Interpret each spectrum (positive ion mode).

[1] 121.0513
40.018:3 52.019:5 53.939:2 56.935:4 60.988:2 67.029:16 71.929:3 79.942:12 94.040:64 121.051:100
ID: Tentatively Purine, c1ncc2nc[nH]c2n1 (C5H4N4, [M+H]+). This spectrum alone may not be enough to confirm it.
Possible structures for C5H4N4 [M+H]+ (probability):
Purine, c1ncc2nc[nH]c2n1 0.55
4-aminopyrimidine-5-carbonitrile, N#Cc1cncnc1N 0.03
none of these 0.42
Assigned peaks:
52.019 C3H2N+ (C2H3N3 lost)
67.029 C3H3N2+ (C2H2N2 lost)
94.040 C4H4N3+ (HCN lost)
121.051 C5H5N4+ (precursor)

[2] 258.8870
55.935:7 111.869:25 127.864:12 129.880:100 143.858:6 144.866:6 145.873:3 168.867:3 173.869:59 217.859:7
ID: Reads as inorganic or metal-containing ion.

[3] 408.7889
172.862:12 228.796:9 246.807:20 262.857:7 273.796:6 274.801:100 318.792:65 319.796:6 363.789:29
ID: Reads as inorganic or metal-containing ion.

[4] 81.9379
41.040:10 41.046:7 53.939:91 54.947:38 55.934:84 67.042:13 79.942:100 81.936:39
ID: Reads as inorganic or metal-containing ion.

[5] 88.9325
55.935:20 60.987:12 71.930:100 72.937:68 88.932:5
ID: Reads as inorganic or metal-containing ion.

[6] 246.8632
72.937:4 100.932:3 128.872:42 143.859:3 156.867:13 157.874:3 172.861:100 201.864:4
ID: Reads as inorganic or metal-containing ion.

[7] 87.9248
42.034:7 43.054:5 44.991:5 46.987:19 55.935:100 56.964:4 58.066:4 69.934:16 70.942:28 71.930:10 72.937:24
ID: Reads as inorganic or metal-containing ion.

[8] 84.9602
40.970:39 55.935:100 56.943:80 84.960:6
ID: Reads as inorganic or metal-containing ion.

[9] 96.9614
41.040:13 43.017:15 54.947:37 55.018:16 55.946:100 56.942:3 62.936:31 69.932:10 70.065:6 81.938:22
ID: Reads as inorganic or metal-containing ion.

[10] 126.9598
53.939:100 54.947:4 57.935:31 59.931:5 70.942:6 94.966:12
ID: Reads as inorganic or metal-containing ion.

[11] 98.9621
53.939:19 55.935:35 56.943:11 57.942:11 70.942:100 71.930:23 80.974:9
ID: Reads as inorganic or metal-containing ion.

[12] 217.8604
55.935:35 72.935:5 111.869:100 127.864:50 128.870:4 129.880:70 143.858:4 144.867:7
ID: Reads as inorganic or metal-containing ion.

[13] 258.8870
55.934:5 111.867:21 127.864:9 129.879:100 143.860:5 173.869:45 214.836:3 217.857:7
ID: Reads as inorganic or metal-containing ion.

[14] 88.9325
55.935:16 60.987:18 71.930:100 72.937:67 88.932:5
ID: Reads as inorganic or metal-containing ion.

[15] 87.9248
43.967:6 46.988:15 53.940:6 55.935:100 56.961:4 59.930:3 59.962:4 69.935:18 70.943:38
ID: Reads as inorganic or metal-containing ion.

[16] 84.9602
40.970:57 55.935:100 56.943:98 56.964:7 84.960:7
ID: Reads as inorganic or metal-containing ion.

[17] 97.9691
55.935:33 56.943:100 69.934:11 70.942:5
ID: Reads as inorganic or metal-containing ion.

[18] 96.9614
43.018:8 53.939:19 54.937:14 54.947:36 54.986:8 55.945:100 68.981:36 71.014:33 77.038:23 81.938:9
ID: Reads as inorganic or metal-containing ion.

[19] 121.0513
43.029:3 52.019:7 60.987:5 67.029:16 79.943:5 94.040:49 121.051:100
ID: Likely Purine, c1ncc2nc[nH]c2n1 (C5H4N4, [M+H]+).
Possible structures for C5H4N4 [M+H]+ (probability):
Purine, c1ncc2nc[nH]c2n1 0.80
4-aminopyrimidine-5-carbonitrile, N#Cc1cncnc1N 0.04
1H-pyrrolo[2,3-d]imidazol-5-imine, N=C1C=c2[nH]cnc2=N1 0.03
none of these 0.13
Assigned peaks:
52.019 C3H2N+ (C2H3N3 lost)
67.029 C3H3N2+ (C2H2N2 lost)
94.040 C4H4N3+ (HCN lost)
121.051 C5H5N4+ (precursor)

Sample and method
Source: Homo sapiens
MS platform: 6545 Q-TOF LC/MS
This injection: dose: 30 uL injection
Title: Metabolomics Workbench ST001753 - GNPS Modifying Chromatography Conditions for Improved Unknown Feature Identification in Untargeted Metabolomics
MassIVE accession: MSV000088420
